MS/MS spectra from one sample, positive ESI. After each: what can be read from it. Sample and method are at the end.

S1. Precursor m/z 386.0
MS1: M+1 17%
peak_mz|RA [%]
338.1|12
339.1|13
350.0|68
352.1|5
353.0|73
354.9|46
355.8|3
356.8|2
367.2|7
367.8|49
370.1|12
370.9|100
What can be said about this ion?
Likely inorganic or metal-containing ion. Estimated probability 0.65. tR 15.9 min. Energy setting: 35.

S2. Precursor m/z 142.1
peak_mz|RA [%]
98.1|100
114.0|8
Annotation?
Tentative composition C6H12N3O+. A better scan would help confirm this. Estimated probability 0.83. tR 16.0 min. Energy setting: 35.

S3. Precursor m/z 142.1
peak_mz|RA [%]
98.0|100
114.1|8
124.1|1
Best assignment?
Tentative composition C6H12N3O+. A better scan would help confirm this. tR 16.1 min. Energy setting: 35.

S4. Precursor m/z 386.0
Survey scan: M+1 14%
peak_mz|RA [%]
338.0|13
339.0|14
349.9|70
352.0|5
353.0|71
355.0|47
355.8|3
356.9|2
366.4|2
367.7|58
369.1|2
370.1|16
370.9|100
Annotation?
Likely inorganic or metal-containing ion. Estimated probability 0.65. tR 16.1 min. Energy setting: 35.

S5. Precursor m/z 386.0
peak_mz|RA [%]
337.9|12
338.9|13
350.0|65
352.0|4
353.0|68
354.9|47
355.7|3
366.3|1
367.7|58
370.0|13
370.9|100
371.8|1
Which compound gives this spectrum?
Likely inorganic or metal-containing ion. Estimated probability 0.65. tR 16.1 min. Energy setting: 35.

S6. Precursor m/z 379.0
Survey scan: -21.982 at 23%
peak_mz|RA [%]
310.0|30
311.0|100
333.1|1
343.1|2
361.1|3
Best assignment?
Likely inorganic or metal-containing ion. A better scan would help confirm this. Estimated probability 0.78. tR 16.1 min. Energy setting: 35.

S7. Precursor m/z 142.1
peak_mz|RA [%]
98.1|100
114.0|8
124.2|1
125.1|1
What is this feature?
Tentative composition C6H12N3O+. A better scan would help confirm this. tR 16.1 min. Energy setting: 35.

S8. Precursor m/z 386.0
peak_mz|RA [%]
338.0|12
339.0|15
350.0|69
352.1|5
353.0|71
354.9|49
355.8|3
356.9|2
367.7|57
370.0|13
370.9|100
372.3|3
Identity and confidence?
Likely inorganic or metal-containing ion. Estimated probability 0.65. tR 16.1 min. Energy setting: 35.

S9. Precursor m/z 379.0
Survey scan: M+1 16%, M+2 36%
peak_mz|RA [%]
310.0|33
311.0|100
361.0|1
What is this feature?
Likely inorganic or metal-containing ion. A better scan would help confirm this. Estimated probability 0.78. tR 16.2 min. Energy setting: 35.

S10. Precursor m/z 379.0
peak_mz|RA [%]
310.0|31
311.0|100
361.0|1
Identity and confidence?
Likely inorganic or metal-containing ion. A better scan would help confirm this. Estimated probability 0.78. tR 16.2 min. Energy setting: 35.

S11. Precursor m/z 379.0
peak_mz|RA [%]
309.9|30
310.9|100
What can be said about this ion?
Likely inorganic or metal-containing ion. A better scan would help confirm this. Estimated probability 0.78. tR 16.3 min. Energy setting: 35.

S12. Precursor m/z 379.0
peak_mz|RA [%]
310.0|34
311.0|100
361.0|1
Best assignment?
Likely inorganic or metal-containing ion. A better scan would help confirm this. Estimated probability 0.78. tR 16.3 min. Energy setting: 35.

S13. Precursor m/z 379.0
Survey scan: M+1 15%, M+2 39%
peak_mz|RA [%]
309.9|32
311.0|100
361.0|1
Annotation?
Likely inorganic or metal-containing ion. A better scan would help confirm this. Estimated probability 0.78. tR 16.3 min. Energy setting: 35.

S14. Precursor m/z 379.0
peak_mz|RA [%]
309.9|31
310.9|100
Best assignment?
Likely inorganic or metal-containing ion. A better scan would help confirm this. Estimated probability 0.78. tR 16.3 min. Energy setting: 35.

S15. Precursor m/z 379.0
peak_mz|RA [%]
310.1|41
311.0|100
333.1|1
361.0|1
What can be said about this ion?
Likely inorganic or metal-containing ion. A better scan would help confirm this. Estimated probability 0.78. tR 16.4 min. Energy setting: 35.

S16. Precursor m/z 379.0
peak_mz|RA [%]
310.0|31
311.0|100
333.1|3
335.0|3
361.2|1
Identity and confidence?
Likely inorganic or metal-containing ion. A better scan would help confirm this. Estimated probability 0.78. tR 16.4 min. Energy setting: 35.

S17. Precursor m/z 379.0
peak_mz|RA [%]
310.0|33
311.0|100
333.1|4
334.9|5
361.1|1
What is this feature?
Likely inorganic or metal-containing ion. A better scan would help confirm this. Estimated probability 0.78. tR 16.4 min. Energy setting: 35.

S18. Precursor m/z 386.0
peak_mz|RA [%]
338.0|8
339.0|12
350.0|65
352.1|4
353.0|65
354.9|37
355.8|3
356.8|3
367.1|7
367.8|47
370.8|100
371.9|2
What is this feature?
Likely inorganic or metal-containing ion. Estimated probability 0.65. tR 16.5 min. Energy setting: 35.

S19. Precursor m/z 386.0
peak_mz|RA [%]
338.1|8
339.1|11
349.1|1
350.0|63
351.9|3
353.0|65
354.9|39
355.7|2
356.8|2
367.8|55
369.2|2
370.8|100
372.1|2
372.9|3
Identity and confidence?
Likely inorganic or metal-containing ion. Estimated probability 0.65. tR 16.5 min. Energy setting: 35.

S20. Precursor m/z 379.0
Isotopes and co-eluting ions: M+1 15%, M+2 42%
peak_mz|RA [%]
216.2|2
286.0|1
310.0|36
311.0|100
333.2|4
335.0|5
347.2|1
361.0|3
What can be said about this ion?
Likely inorganic or metal-containing ion. A better scan would help confirm this. Estimated probability 0.78. tR 16.5 min. Energy setting: 35.

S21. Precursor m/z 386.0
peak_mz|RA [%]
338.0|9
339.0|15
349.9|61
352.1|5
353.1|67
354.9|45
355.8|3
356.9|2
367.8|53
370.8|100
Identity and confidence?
Likely inorganic or metal-containing ion. Estimated probability 0.65. tR 16.6 min. Energy setting: 35.

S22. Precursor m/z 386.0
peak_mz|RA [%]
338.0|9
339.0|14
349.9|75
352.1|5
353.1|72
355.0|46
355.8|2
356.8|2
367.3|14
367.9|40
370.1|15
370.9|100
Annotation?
Likely inorganic or metal-containing ion. Estimated probability 0.65. tR 16.6 min. Energy setting: 35.

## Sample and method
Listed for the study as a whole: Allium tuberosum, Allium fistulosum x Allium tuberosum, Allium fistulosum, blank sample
Acquired on: LTQ-FT (Thermo Fisher Scientific)
Run details: cultivar: Nissatonegi; organism: Allium fistulosum; tissue: leaf
Title: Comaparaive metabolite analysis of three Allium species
